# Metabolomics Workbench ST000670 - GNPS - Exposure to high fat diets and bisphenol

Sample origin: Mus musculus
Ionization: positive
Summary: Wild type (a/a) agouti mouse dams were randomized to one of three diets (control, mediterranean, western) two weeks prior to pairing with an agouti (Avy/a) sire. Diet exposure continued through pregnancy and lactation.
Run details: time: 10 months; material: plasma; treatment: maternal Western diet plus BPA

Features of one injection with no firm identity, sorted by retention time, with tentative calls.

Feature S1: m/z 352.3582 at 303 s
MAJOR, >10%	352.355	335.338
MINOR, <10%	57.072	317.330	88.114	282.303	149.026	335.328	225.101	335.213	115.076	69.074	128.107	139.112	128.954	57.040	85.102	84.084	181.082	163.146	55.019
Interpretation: Tentative composition C23H46NO+. This scan alone may not settle the call.

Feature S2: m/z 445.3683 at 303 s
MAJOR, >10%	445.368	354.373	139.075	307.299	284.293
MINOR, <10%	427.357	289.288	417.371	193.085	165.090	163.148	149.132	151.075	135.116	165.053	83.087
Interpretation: The ion is C29H49O3+. This scan alone may not settle the call.

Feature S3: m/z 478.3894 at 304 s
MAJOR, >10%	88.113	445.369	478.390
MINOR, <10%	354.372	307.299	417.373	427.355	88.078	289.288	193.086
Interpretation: Tentative composition C29H52NO4+.
Fragment ions: 478.390 = C29H52NO4+ (precursor); 417.373 = C28H49O2+; 354.372 = C23H48NO+; 307.299 = C21H39O+; 88.113 = C5H14N+

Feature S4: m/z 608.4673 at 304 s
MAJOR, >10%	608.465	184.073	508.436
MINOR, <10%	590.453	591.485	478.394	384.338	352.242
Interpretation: Tentatively the lipid LPC 24:0 (C32H66NO7P, [M+H]+). This scan alone may not settle the call.
Fragment ions: 608.465 = C32H67NO7P+ (precursor); 590.453 = C32H65NO6P+; 508.436 = C31H58NO4+; 184.073 = C5H15NO4P+

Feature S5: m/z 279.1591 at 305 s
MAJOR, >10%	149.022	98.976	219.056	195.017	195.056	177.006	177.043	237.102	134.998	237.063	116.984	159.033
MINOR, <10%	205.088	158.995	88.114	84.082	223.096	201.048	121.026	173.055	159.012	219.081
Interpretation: The ion is C16H23O4+. May be an in-source fragment. Some main peaks are unassigned, so the spectrum may be mixed.

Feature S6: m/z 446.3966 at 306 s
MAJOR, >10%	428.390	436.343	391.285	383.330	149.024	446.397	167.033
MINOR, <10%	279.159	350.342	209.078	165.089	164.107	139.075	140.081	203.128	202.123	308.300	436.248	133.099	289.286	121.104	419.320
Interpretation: Tentative composition C29H52NO2+. This scan alone may not settle the call.

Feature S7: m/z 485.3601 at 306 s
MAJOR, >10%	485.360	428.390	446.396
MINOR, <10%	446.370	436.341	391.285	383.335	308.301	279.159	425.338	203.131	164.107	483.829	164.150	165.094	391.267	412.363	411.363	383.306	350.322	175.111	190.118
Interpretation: Tentative composition C29H50NaO4+. This ion alone may not settle the call.

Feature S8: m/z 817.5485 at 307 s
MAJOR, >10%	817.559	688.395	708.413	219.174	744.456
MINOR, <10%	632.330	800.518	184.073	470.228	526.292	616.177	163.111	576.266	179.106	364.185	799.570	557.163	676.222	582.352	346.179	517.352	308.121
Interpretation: Tentative composition C48H73N4O7+. This scan alone may not settle the call.
Fragment ions: 800.518 = C48H70N3O7+; 744.456 = C44H62N3O7+; 688.395 = C40H54N3O7+; 632.330 = C36H46N3O7+; 582.352 = C33H48N3O6+; 576.266 = C32H38N3O7+; 470.228 = C25H32N3O6+; 364.185 = C18H26N3O5+; 219.174 = C15H23O+; 179.106 = C11H15O2+

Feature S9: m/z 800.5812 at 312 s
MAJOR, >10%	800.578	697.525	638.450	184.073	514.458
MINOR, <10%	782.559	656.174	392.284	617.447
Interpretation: Tentative composition C44H83NO9P+. This scan alone may not settle the call.

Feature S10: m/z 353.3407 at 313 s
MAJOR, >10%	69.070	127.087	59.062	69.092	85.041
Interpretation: Small ions: 85.041 C3H5N2O+, 69.070 C5H9+.

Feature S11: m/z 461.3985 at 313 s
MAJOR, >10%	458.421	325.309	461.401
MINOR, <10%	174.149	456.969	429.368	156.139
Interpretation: Tentative composition C30H53O3+. This scan alone may not settle the call. Some main peaks are unassigned, so the spectrum may be mixed.

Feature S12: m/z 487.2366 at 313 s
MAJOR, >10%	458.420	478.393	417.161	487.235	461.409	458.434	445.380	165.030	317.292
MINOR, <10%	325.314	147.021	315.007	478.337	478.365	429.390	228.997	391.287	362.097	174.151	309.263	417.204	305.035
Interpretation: Tentative composition C24H41O6P2+. This scan alone may not settle the call. Some main peaks are unassigned, so the spectrum may be mixed.

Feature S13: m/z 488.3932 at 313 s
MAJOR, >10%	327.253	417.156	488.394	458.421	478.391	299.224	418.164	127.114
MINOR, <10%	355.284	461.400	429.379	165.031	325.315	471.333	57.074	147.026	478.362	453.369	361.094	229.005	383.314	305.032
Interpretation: Tentative composition C27H54NO6+.

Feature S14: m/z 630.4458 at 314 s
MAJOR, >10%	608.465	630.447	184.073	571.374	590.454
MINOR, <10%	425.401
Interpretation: Tentative composition C32H66NNaO7P+.

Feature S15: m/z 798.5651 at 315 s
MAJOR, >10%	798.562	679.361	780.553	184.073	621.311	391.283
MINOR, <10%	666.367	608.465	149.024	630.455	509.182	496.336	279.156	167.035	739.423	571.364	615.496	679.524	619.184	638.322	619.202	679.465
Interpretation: Tentative composition C44H81NO9P+.
Fragment ions: 798.562 = C44H81NO9P+ (precursor); 780.553 = C44H79NO8P+; 679.524 = C37H76O8P+; 608.465 = C32H67NO7P+; 496.336 = C24H51NO7P+; 391.283 = C24H39O4+; 184.073 = C5H15NO4P+; 167.035 = C8H7O4+; 149.024 = C8H5O3+

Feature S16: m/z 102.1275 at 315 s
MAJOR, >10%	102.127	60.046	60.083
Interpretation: Tentative composition C6H16N+.

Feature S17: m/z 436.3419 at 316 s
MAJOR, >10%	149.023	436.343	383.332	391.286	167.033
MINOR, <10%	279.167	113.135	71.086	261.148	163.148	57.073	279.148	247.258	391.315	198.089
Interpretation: Tentative composition C26H46NO4+.
Fragment ions: 436.343 = C26H46NO4+ (precursor); 391.286 = C24H39O4+; 167.033 = C8H7O4+; 149.023 = C8H5O3+; 71.086 = C5H11+

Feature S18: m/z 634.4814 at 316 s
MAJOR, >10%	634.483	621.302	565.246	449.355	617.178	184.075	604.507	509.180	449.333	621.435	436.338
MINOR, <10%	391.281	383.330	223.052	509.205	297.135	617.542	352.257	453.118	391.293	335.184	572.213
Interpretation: Tentative composition C34H69NO7P+.

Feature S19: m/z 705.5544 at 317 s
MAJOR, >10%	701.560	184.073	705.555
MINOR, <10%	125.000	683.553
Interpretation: Tentative composition C38H78N2O7P+.

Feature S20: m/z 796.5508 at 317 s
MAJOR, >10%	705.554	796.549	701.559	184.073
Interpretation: Tentative composition C44H79NO9P+. This scan alone may not settle the call.

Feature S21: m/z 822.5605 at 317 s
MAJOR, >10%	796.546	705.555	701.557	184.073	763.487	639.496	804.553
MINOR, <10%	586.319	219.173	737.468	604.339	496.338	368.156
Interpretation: Losses from the precursor: H2O to 804.553, C3H9N to 763.487.

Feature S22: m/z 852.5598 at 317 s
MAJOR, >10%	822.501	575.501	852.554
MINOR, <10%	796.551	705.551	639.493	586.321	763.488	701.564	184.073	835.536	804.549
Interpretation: The ion is C43H83NO13P+. This scan alone may not settle the call. Some main peaks are unassigned, so the spectrum may be mixed.
